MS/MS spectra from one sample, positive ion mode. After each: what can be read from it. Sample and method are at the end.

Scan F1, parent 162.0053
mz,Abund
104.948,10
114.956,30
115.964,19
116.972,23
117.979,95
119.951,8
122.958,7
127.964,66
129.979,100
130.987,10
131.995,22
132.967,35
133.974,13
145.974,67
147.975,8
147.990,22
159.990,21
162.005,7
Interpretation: Likely inorganic or metal-containing ion. Estimated probability 0.80. tR 20.2 min.

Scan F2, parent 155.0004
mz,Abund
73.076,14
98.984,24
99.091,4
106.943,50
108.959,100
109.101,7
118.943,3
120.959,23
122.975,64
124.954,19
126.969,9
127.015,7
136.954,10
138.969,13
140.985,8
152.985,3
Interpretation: Mass differences fit CH4O to 122.975, C2H6O to 108.959. Formula: undetermined. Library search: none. tR 20.8 min.

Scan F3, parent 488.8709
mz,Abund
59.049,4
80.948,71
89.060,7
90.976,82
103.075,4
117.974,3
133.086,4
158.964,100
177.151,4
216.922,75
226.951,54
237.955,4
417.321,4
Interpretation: Likely inorganic or metal-containing ion. Estimated probability 0.80. tR 23.0 min.

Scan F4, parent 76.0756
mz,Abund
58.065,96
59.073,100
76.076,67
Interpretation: [M+H]+ of C3H9NO; probably Trimethylamine N-oxide, C[N+](C)(C)[O-] or a near isomer. Likely class: Organonitrogen compounds. Estimated probability 0.73. tR 23.1 min.
Candidates for C3H9NO [M+H]+, with the chance of each: Trimethylamine N-oxide, C[N+](C)(C)[O-]: 0.45; something else: 0.55
Peak formulas, by exact mass: 76.076 C3H10NO+ precursor; 58.065 C3H8N+

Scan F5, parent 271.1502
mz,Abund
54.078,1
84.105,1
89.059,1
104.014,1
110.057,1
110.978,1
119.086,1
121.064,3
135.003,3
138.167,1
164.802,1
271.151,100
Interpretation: By mass alone: 119.086 C9H11+, 89.059 C4H9O2+. Often a marker: 89.059 (polyethylene glycol unit); isomers are possible. Formula: undetermined. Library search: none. tR 23.5 min.

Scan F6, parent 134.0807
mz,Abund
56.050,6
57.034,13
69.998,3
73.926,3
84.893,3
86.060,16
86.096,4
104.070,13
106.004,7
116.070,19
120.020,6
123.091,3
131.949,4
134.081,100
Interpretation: Mass differences fit H2O to 116.070, CH2O to 104.070. Ranked ion formulas (unconfirmed): C5H12NO3+, score 0.93. If right, neutral C5H11NO3, [M+H]+. Under C5H12NO3+: fragments: 116.070 C5H10NO2+, 104.070 C4H10NO2+, 86.060 C4H8NO+, 57.034 C3H5O+, 56.050 C3H6N+. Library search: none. tR 23.8 min.

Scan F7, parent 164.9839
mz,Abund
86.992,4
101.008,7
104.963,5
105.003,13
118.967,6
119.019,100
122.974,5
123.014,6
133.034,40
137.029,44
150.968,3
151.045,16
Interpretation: Likely inorganic or metal-containing ion. This scan alone may not settle the call. Estimated probability 0.77. tR 24.4 min.

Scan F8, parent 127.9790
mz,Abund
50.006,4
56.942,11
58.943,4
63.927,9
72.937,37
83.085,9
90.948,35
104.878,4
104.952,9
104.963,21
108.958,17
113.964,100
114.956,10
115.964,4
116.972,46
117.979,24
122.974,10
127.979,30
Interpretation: Likely inorganic or metal-containing ion. Estimated probability 0.80. tR 24.7 min.

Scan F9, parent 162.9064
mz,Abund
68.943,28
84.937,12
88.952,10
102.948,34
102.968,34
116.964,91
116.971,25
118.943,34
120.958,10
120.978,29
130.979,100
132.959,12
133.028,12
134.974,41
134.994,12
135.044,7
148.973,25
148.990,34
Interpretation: Likely inorganic or metal-containing ion. Estimated probability 0.65. tR 25.3 min.

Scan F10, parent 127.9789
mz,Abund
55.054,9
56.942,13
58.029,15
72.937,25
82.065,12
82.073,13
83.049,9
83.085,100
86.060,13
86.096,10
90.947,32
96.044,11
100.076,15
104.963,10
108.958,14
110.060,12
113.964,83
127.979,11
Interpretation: Likely inorganic or metal-containing ion. This scan alone may not settle the call. Estimated probability 0.78. tR 25.6 min.

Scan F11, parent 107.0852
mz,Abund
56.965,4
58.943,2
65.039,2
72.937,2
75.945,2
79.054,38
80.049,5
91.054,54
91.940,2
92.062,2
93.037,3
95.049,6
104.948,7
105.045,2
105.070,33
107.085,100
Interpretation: Composition C8H11+; not identified further. This scan alone may not settle the call. Estimated probability 0.92. tR 27.9 min.
Peak formulas, by exact mass: 107.085 C8H11+ precursor; 91.054 C7H7+; 79.054 C6H7+; 65.039 C5H5+

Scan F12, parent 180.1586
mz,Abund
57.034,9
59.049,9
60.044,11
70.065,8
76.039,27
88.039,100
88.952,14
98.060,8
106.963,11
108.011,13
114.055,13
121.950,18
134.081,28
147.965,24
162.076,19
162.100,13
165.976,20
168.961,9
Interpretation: Formula: undetermined. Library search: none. tR 28.1 min.

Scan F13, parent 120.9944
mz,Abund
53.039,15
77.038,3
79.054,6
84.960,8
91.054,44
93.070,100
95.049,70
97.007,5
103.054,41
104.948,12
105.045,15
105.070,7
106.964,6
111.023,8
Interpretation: Formula: undetermined. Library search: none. tR 29.3 min.

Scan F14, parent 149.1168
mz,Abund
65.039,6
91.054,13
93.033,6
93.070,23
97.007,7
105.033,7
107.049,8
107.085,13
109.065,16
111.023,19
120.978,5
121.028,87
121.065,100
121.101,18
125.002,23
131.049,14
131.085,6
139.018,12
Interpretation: Formula: undetermined. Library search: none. tR 29.4 min.

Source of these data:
Mass spectrometer: Q Exactive HF
Preparation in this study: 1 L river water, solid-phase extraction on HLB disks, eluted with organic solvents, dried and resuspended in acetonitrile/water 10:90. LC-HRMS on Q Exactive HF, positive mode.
Setting: river, Luxembourg monitoring
Method: LC-HRMS Q Exactive HF, positive mode
Extract: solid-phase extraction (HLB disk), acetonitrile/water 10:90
Material: river surface water
Study: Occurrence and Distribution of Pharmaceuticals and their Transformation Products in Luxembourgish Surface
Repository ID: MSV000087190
